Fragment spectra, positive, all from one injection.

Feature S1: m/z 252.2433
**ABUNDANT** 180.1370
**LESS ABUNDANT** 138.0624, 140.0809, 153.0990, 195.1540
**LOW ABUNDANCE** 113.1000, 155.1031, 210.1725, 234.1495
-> Composition C15H30N3+; not identified further. A better scan would help confirm this. Some main peaks are unassigned, so the spectrum may be mixed. It comes off at 9.2 min.

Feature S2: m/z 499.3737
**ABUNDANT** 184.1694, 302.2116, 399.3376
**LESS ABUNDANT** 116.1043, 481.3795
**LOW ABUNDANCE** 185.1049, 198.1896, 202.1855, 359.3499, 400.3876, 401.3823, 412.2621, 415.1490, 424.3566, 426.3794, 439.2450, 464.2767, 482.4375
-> Ion formula probably C27H51N2O6+. (p = 0.58). It comes off at 9.7 min.
Peak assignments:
184.1694: C11H22NO+
359.3499: C22H47O3+
399.3376: C26H43N2O+

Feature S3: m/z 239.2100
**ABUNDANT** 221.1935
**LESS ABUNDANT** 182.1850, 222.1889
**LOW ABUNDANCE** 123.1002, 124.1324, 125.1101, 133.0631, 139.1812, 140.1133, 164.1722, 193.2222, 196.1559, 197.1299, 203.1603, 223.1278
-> Composition C14H27N2O+; not identified further. A better scan would help confirm this. Some main peaks are unassigned, so the spectrum may be mixed. It comes off at 9.2 min.

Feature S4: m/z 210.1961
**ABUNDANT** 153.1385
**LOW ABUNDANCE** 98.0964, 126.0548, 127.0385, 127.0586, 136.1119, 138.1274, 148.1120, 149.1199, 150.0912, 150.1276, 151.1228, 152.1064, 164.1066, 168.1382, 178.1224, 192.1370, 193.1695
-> C12H24N3+; most likely C12H23N3 as [M+H]+. No structure assigned. A better scan would help confirm this. (p = 0.71). It comes off at 8.9 min.
Structure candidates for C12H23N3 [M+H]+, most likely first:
CC12CN3CC(C)(CN(C1)C3(C)C)C2N: 12%
something else: 88%
Peak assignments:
98.0964: C6H12N+
138.1274: C9H16N+ (C3H8N2 lost)
150.1276: C10H16N+ (C2H8N2 lost)
151.1228: C9H15N2+ (C3H9N lost)
153.1385: C9H17N2+ (C3H7N lost)
193.1695: C12H21N2+ (NH3 lost)

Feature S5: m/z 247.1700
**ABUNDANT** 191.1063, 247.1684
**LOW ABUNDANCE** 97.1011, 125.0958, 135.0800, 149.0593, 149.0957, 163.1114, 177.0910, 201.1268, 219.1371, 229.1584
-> C16H23O2+; most likely C16H22O2 as [M+H]+. No structure assigned. (p = 0.77). It comes off at 9.7 min.
Peak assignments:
125.0958: C8H13O+
135.0800: C9H11O+
149.0593: C9H9O2+ (C7H14 lost)
163.1114: C11H15O+ (C5H8O lost)
177.0910: C11H13O2+ (C5H10 lost)
191.1063: C12H15O2+ (C4H8 lost)
229.1584: C16H21O+ (H2O lost)
247.1684: precursor

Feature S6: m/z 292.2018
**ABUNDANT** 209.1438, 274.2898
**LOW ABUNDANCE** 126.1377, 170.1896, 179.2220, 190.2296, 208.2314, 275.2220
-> Composition C16H26N3O2+; not identified further. A better scan would help confirm this. Some main peaks are unassigned, so the spectrum may be mixed. It comes off at 8.1 min.

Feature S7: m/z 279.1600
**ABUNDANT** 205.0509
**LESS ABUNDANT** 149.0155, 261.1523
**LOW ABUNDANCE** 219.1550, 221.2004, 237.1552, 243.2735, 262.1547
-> Ion formula probably C16H23O4+. A better scan would help confirm this. Some main peaks are unassigned, so the spectrum may be mixed. It comes off at 9.0 min.

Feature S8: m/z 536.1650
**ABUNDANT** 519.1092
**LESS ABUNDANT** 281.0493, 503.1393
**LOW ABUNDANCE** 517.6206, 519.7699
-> Reads as siloxane background ion. A better scan would help confirm this. (p = 0.93). It comes off at 9.4 min.

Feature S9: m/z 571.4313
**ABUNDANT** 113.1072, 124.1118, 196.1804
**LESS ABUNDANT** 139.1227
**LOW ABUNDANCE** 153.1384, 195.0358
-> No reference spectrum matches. Formula: undetermined. Small ions: 153.1384 C9H17N2+, 139.1227 C8H15N2+, 124.1118 C8H14N+, 113.1072 C6H13N2+. It comes off at 8.4 min.

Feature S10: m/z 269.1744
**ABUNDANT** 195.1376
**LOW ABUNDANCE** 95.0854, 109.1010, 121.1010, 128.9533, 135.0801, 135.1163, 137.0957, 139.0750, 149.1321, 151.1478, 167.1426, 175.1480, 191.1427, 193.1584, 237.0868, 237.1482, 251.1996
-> C15H25O4+; most likely C15H24O4 as [M+H]+. No structure assigned. (p = 0.89). It comes off at 9.8 min.
Peak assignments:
95.0854: C7H11+
109.1010: C8H13+
135.0801: C9H11O+
135.1163: C10H15+
137.0957: C9H13O+
139.0750: C8H11O2+
149.1321: C11H17+
151.1478: C11H19+
167.1426: C11H19O+
175.1480: C13H19+ (C2H6O4 lost)
191.1427: C13H19O+ (C2H6O3 lost)
193.1584: C13H21O+ (C2H4O3 lost)
195.1376: C12H19O2+ (C3H6O2 lost)
237.1482: C14H21O3+ (CH4O lost)

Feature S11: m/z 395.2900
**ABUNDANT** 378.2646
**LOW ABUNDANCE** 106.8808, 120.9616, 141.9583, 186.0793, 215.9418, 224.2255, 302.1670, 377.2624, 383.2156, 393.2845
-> Ion formula probably C22H39N2O4+. A better scan would help confirm this. (p = 0.72). It comes off at 8.2 min.
Peak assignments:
378.2646: C22H36NO4+ (NH3 lost)

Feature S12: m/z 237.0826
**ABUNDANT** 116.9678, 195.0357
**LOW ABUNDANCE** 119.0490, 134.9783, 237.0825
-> Likely calcium adduct ion: CaC8H21O3S+. (p = 0.93). It comes off at 8.9 min.

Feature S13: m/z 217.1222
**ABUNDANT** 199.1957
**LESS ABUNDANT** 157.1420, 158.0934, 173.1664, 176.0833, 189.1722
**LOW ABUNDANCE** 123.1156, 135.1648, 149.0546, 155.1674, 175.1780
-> Composition C14H17O2+; not identified further. A better scan would help confirm this. Some main peaks are unassigned, so the spectrum may be mixed. It comes off at 9.1 min.

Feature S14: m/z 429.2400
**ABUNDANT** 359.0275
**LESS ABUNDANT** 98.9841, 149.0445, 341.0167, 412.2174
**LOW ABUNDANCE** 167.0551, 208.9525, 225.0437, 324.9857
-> Reads as siloxane background ion. (p = 0.95). It comes off at 9.6 min.

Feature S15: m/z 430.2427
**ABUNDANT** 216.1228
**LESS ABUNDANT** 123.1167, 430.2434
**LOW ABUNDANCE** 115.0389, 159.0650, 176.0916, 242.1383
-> Likely COC(=O)CCC(=O)OCCN1C(C)(C)CC(OC(=O)CCC(=O)OC)CC1(C)C (C21H35NO8, [M+H]+). Class: Carboxylic acids and derivatives. (p = 0.77). It comes off at 8.6 min.
Structure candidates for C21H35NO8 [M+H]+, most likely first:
COC(=O)CCC(=O)OCCN1C(C)(C)CC(OC(=O)CCC(=O)OC)CC1(C)C: 77%
something else: 23%
Peak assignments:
115.0389: C5H7O3+ (piece *C(=O)CCC(=O)OC)
123.1167: C9H15+
159.0650: C7H11O4+ (piece *CCOC(=O)CCC(=O)OC)
176.0916: C7H14NO4+
216.1228: C10H18NO4+
242.1383: C12H20NO4+
430.2434: precursor

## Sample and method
Organism or sample type: Homo sapiens
MS platform: LTQ Orbitrap Velos
Run details: material: primary human airway epithelial cells; method: lipidomics, positive mode, LTQ Orbitrap Velos, HSS T3 column; time: 36 h; treatment: mock infection; extract: MPLEx chloroform/methanol, organic phase
Dataset: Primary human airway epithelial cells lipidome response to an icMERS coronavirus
